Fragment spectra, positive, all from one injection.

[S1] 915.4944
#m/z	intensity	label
201.162	1357	C15H21+
403.340	1338	C23H47O5+
421.345	5444	C30H45O+
422.356	1561	C30H46O+•
423.365	2026
439.357	9999	C30H47O2+
440.363	3606
441.369	1227
457.363	2193
553.389	1283	C35H53O5+
Annotation: Ion formula probably C46H75O18+. Estimated probability 0.83. Observed at 233 s.

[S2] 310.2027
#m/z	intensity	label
79.054	1791	C6H7+
85.028	7182	C4H5O2+
86.029	578
121.104	597
140.106	653	C8H14NO+
149.094	765
162.110	597
172.011	597
263.211	634
310.202	9999	C17H28NO4+ (precursor)
Annotation: Ion formula probably C17H28NO4+. This scan alone may not settle the call. Estimated probability 0.71. Observed at 243 s.

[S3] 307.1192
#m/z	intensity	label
116.049	141	C8H6N+
221.083	632	C13H9N4+
222.086	196
223.097	145	C13H11N4+
249.077	268	C14H9N4O+
250.081	324
278.080	2522	C15H10N4O2+•
279.086	1072
280.091	152
307.119	9999	C17H15N4O2+ (precursor)
Annotation: Ion formula probably C17H15N4O2+. Estimated probability 0.68. Observed at 248 s.

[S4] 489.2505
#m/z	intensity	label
89.060	1428	C4H9O2+
245.158	2761	C13H25O2S+
273.193	1190
319.244	1523	C21H35S+
355.264	8119	C21H39O2S+
356.267	9999
373.275	8402	C21H41O3S+
374.280	2549
417.676	1166
433.177	1238
Annotation: C24H41O8S+; most likely C24H40O8S as [M+H]+. No structure assigned. Likely class: Steroids and steroid derivatives. Estimated probability 0.84. Observed at 251 s.

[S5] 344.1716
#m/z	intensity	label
172.056	655
185.083	9589	C10H9N4+
186.085	738
253.099	721	C15H13N2O2+
273.131	590
298.181	655
301.141	1394	C16H19N3O3+•
327.177	607
333.652	655
344.173	9999	C17H22N5O3+ (precursor)
Annotation: Ion formula probably C17H22N5O3+. Estimated probability 0.57. Observed at 263 s.

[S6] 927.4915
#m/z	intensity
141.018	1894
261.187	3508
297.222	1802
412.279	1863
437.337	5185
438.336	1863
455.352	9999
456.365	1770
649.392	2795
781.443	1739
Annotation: Ion formula probably C47H75O18+. Observed at 264 s.

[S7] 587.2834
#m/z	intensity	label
133.084	2937
344.180	3320	C15H26N3O6+
346.191	2361	C22H24N3O+
360.205	1727	C20H28N2O4+•
404.198	2783
462.206	5239	C31H28NO3+
463.207	5126
464.220	3435
585.273	4682
587.290	9999	C33H39N4O6+ (precursor)
Annotation: C33H39N4O6+; most likely C33H38N4O6 as [M+H]+. No structure assigned. This scan alone may not settle the call. Estimated probability 0.81. Observed at 267 s.
Chance of each structure for C33H38N4O6 [M+H]+: C=CC1=C(C)C(Cc2[nH]c(C=c3[nH]c(=CC4=NC(=O)C(C)C4=CC)c(C)c3CCC(=O)O)c(CCC(=O)O)c2C)NC1=O (0.38); other (0.62)

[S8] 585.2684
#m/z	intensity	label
299.143	2469	C22H19O+
331.165	3796	C18H23N2O4+
344.176	5571	C22H22N3O+
345.167	2619
346.190	2861	C22H24N3O+
404.196	6323	C24H26N3O3+
462.200	7709	C26H28N3O5+
463.208	8915	C26H29N3O5+•
464.215	5000
585.270	9999	C33H37N4O6+ (precursor)
Annotation: Ion formula probably C33H37N4O6+. Estimated probability 0.68. Observed at 268 s.

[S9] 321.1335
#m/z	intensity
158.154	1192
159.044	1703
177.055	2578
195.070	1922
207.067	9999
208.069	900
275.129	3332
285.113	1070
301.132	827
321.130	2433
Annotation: Ion formula probably C17H21O6+. This spectrum alone may not be enough to confirm it. Observed at 272 s.

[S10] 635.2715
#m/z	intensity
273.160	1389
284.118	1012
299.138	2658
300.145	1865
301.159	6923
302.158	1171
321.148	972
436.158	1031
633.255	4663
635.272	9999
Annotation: No annotation. Observed at 293 s.

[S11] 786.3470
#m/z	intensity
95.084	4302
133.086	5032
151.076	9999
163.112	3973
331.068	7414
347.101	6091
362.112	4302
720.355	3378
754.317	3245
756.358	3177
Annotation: By mass alone: 163.112 C11H15O+, 133.086 C6H13O3+. Often a marker: 133.086 (polyethylene glycol unit); isomers are possible. Observed at 302 s.

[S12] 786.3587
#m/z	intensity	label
123.077	976	C3H11N2O3+
151.075	2412	C9H11O2+
163.110	2154	C9H13N3+•
175.110	884	C10H13N3+•
362.111	2247
363.113	1142	C24H15N2O2+
754.332	3794	C42H48N3O10+
755.344	2854	C42H49N3O10+•
756.341	884
786.364	9999	C43H52N3O11+ (precursor)
Annotation: [M+H]+ of C43H51N3O11, probably Rifaximin, COC1C=COC2(C)Oc3c(C)c(O)c4c(O)c(c5c(nc6cc(C)ccn65)c4c3C2=O)NC(=O)C(C)=CC=CC(C)C(O)C(C)C(O)C(C)C(OC(C)=O)C1C. Estimated probability 0.72. Observed at 310 s.
Chance of each structure for C43H51N3O11 [M+H]+: Rifaximin, COC1C=COC2(C)Oc3c(C)c(O)c4c(O)c(c5c(nc6cc(C)ccn65)c4c3C2=O)NC(=O)C(C)=CC=CC(C)C(O)C(C)C(O)C(C)C(OC(C)=O)C1C (0.72); COC1C=COC2(C)Oc3c(C)c(O)c4c(c3C2=O)C(N)=C(Nc2ccccc2)C(=NC(=O)C(C)=CC=CC(C)C(O)C(C)C(O)C(C)C(OC(C)=O)C1C)C4=O (0.09); CCc1ccn2c(c1)nc1c3c4c5cc(O)c3c(O)c(c12)NC(=O)C(C)=CC=CC(C)C(O)C(C)C(O)C(C)C(OC(C)=O)C(C)C(OC)C=COC(C)(O5)C4=O (0.04); COC(=O)C1C(C)C(OC)C=COC2(C)Oc3c(C)c(O)c4c(O)c(c5c(nc6cc(C)ccn65)c4c3C2=O)NC(=O)C(C)=CC=CC(C)C(O)C(C)C(O)C1C (0.04); other (0.11)

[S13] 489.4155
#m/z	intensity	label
135.114	749
175.144	775
191.181	1457
209.191	1698	C14H25O+
227.202	9999	C14H27O2+
228.203	1110
235.167	641
413.253	1069
442.193	749
487.327	2846
Annotation: Ion formula probably C28H57O6+. Estimated probability 0.82. Observed at 328 s.

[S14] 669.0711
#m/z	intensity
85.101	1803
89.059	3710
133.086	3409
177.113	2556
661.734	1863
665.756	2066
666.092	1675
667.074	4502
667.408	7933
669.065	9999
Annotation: By mass alone: 89.059 C4H9O2+, 85.101 C6H13+. Often a marker: 89.059 (polyethylene glycol unit); isomers are possible. Observed at 374 s.

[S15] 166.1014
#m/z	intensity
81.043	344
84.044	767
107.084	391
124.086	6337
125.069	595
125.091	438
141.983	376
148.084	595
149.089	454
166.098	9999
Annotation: Unassigned. Observed at 630 s.

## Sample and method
Source: Homo sapiens
Mass spectrometer: maXis
Study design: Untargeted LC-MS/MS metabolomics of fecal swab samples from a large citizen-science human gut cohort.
Clinical group: unhealthy (not otherwise specified)
Extract: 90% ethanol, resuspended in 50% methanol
Material: feces
Title: AmericanGut3K dataset
